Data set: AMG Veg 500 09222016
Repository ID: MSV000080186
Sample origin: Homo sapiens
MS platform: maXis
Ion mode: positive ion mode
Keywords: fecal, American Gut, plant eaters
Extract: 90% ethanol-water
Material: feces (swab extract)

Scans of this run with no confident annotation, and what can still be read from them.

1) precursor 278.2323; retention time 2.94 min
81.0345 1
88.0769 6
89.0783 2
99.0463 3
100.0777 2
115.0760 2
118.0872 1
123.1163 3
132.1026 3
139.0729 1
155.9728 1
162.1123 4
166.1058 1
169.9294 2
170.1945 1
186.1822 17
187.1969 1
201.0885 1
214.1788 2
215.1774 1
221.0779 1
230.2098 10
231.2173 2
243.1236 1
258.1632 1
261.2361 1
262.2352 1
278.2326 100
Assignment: Tentative composition C14H32NO4+. This scan alone may not settle the call.

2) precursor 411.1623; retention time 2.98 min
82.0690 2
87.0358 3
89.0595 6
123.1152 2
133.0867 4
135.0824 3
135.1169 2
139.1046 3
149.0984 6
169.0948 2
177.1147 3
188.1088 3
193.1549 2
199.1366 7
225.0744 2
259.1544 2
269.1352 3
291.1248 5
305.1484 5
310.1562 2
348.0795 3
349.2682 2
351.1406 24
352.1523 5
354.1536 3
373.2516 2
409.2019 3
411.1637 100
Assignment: Tentative composition C18H28NaO9+. This scan alone may not settle the call.

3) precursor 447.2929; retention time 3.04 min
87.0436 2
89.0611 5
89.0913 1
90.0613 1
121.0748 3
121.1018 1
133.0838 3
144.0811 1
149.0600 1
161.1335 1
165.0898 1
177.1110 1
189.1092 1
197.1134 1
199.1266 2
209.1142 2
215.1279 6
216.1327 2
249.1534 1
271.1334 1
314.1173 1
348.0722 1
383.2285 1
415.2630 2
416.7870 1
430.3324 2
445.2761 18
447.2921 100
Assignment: Tentative composition C21H44NaO8+. This ion alone may not settle the call.

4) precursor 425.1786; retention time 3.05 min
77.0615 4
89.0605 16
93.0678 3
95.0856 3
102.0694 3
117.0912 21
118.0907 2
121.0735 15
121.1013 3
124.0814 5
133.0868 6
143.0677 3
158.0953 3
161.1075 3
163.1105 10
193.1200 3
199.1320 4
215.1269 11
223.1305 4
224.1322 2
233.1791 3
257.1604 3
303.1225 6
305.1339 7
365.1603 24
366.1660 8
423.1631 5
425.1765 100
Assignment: Tentative composition C19H30NaO9+. This scan alone may not settle the call. (p = 0.76).
Peak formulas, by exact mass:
425.1765: C19H30NaO9+ (precursor)
365.1603: C19H25O7+ loss of H5NaO2
303.1225: C17H19O5+
223.1305: C11H20NaO3+
199.1320: C11H19O3+
193.1200: C10H18NaO2+
163.1105: C9H16NaO+
143.0677: C5H12NaO3+
133.0868: C6H13O3+
121.1013: C9H13+
117.0912: C6H13O2+
95.0856: C7H11+
89.0605: C4H9O2+

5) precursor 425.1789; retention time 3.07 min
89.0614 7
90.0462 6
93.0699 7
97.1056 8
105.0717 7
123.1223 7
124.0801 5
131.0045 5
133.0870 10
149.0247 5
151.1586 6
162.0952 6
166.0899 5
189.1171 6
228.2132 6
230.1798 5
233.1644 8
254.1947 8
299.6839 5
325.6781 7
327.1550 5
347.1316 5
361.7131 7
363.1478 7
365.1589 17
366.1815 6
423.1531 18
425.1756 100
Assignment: Precursor loses C2H4O2 to 365.1589, C6H6 to 347.1316. Fragments with one fitting formula: 133.0870 C6H13O3+, 93.0699 C7H9+. Often a marker: 133.0870 (polyethylene glycol unit); isomers are possible. Formula: undetermined. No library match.

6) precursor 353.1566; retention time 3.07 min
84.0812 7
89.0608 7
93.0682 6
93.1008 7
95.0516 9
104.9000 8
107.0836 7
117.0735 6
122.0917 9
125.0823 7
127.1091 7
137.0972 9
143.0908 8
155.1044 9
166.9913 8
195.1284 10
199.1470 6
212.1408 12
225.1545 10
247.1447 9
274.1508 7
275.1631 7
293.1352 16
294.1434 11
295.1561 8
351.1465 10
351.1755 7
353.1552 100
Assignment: Precursor loses C2H4O2 to 293.1352. Fragments with one fitting formula: 84.0812 C5H10N+. Often a marker: 84.0812 (lysine or pipecolate immonium); isomers are possible. Formula: undetermined. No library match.

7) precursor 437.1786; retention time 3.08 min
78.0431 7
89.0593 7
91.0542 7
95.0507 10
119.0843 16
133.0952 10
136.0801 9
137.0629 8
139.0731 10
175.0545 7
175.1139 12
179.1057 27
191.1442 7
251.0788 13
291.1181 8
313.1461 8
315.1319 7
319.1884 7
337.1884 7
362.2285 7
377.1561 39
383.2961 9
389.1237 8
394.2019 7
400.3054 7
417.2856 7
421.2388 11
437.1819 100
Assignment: Fragments with one fitting formula: 91.0542 C7H7+, 89.0593 C4H9O2+. Often a marker: 91.0542 (benzyl or tropylium), 89.0593 (polyethylene glycol unit); isomers are possible. Formula: undetermined. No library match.

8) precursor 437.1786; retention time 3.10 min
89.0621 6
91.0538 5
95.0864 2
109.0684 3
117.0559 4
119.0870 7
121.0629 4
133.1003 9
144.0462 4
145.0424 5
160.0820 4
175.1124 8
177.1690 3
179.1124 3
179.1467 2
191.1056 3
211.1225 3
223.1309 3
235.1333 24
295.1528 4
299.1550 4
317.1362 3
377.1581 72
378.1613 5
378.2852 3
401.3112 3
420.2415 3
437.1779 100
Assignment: Tentative composition C20H30NaO9+. (p = 0.67).
Peak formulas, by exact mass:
437.1779: C20H30NaO9+ (precursor)
377.1581: C18H26NaO7+ loss of C2H4O2
317.1362: C16H22NaO5+
235.1333: C14H19O3+
191.1056: C10H16NaO2+
175.1124: C12H15O+
121.0629: C6H10NaO+
91.0538: C7H7+

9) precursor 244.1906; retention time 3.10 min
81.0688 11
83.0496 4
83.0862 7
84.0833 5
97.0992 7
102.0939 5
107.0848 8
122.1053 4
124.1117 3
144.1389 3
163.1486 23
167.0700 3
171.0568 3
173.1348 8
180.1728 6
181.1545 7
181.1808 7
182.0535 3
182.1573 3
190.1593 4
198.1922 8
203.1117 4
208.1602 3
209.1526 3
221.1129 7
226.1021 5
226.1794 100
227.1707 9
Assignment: [M+H]+ of C13H25NO3; a weak lead is N-Undecanoylglycine, CCCCCCCCCCC(=O)NCC(=O)O or something close to it. (p = 0.60).
Peak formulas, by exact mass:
226.1794: C13H24NO2+ loss of H2O
190.1593: C13H20N+ loss of 3 H2O
163.1486: C12H19+ loss of CH7NO3
107.0848: C8H11+
83.0862: C6H11+
Possible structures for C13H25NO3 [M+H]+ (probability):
N-Undecanoylglycine, CCCCCCCCCCC(=O)NCC(=O)O, p=0.60
none of these, p=0.40

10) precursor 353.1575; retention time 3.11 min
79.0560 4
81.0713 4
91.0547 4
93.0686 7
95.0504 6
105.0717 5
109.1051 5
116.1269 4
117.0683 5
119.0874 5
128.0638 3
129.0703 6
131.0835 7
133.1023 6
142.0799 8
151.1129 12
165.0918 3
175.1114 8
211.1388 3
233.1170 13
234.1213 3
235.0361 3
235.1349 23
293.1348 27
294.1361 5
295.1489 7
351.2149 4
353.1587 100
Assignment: Tentative composition C16H26NaO7+. This scan alone may not settle the call.

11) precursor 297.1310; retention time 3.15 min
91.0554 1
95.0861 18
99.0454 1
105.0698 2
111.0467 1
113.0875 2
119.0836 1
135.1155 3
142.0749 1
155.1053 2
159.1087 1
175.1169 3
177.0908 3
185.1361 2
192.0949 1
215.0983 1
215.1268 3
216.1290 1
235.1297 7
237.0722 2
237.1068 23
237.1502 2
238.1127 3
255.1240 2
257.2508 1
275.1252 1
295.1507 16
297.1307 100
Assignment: C13H22NaO6+; most likely C13H22O6 as [M+Na]+. No structure assigned.

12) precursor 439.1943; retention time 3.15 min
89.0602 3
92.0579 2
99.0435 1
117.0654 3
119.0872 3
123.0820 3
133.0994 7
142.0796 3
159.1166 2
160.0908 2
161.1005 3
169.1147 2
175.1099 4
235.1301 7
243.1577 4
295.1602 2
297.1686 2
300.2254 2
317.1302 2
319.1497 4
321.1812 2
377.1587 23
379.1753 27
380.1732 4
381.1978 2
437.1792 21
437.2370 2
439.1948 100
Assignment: Tentative composition C20H32NaO9+.

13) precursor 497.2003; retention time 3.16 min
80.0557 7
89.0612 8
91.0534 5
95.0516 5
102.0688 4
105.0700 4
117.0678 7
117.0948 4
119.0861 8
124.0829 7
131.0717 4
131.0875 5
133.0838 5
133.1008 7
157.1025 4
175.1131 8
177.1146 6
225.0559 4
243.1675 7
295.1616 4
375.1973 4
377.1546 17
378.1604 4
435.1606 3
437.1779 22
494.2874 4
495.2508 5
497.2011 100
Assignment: Precursor loses C2H4O2 to 437.1779. Fragments with one fitting formula: 133.1008 C10H13+, 119.0861 C9H11+, 105.0700 C8H9+, 91.0534 C7H7+. Often a marker: 91.0534 (benzyl or tropylium); isomers are possible. Formula: undetermined. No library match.

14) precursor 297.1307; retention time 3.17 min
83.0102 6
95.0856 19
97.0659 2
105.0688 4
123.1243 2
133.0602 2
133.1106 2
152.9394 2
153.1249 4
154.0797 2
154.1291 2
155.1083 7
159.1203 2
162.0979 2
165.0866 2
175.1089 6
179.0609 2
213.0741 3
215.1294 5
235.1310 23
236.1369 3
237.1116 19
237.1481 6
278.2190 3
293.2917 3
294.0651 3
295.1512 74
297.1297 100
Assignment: C13H22NaO6+; most likely C13H22O6 as [M+Na]+. No structure assigned.

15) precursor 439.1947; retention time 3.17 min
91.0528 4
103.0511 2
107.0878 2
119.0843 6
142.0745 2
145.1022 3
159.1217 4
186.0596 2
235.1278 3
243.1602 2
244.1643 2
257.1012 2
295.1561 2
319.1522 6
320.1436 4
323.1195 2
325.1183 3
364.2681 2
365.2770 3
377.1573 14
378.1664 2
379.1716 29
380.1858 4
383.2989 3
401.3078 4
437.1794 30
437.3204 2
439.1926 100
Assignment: Tentative composition C20H32NaO9+. (p = 0.52).
Peak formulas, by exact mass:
439.1926: C20H32NaO9+ (precursor)
379.1716: C18H28NaO7+ loss of C2H4O2
377.1573: C18H26NaO7+ loss of C2H6O2
319.1522: C16H24NaO5+
295.1561: C16H23O5+
243.1602: C13H23O4+
145.1022: C11H13+

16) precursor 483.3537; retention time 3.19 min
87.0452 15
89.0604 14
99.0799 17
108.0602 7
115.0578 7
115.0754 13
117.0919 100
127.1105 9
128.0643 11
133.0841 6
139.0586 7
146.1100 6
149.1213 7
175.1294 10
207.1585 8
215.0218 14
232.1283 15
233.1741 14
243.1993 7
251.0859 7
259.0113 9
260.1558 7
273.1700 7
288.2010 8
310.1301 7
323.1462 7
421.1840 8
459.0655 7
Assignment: Likely PPG (8), CC(O)COC(C)COC(C)COC(C)COC(C)COC(C)COC(C)COC(C)CO (C24H50O9, [M+H]+). (p = 0.83).
Peak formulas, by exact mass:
233.1741: C12H25O4+
207.1585: C10H23O4+
117.0919: C6H13O2+
115.0754: C6H11O2+
99.0799: C6H11O+
89.0604: C4H9O2+
Possible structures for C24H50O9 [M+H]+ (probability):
PPG (8), CC(O)COC(C)COC(C)COC(C)COC(C)COC(C)COC(C)COC(C)CO, p=0.83
CC(O)COC(C)COC(C)COC(C)COCC(C)OCC(C)OCC(C)OCC(C)O, p=0.04
none of these, p=0.13

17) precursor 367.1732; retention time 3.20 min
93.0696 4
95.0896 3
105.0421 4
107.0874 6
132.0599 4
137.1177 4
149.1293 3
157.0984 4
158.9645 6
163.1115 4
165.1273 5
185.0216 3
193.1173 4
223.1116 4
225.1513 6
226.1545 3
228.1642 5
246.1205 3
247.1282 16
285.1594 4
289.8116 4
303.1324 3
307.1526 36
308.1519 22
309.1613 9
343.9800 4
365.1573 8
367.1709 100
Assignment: Tentative composition C17H28NaO7+. This scan alone may not settle the call.

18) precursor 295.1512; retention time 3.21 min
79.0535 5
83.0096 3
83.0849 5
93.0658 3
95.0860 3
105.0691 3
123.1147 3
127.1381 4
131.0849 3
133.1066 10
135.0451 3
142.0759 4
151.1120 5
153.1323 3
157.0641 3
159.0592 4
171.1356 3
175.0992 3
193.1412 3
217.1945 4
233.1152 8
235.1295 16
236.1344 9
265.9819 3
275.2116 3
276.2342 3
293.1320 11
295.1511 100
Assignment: Tentative composition C14H24NaO5+.

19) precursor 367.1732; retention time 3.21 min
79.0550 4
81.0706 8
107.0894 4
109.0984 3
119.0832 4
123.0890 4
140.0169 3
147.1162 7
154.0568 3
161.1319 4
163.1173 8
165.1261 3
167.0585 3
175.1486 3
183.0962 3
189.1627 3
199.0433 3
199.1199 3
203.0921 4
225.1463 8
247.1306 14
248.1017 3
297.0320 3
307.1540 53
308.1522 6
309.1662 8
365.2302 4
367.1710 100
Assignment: Tentative composition C17H28NaO7+. (p = 0.57).
Peak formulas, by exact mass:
367.1710: C17H28NaO7+ (precursor)
309.1662: C15H26NaO5+ loss of C2H2O2
307.1540: C17H23O5+ loss of H5NaO2
247.1306: C13H20NaO3+
225.1463: C11H22NaO3+
203.0921: C9H15O5+
175.1486: C13H19+
165.1261: C9H18NaO+
161.1319: C12H17+
147.1162: C11H15+
81.0706: C6H9+
79.0550: C6H7+
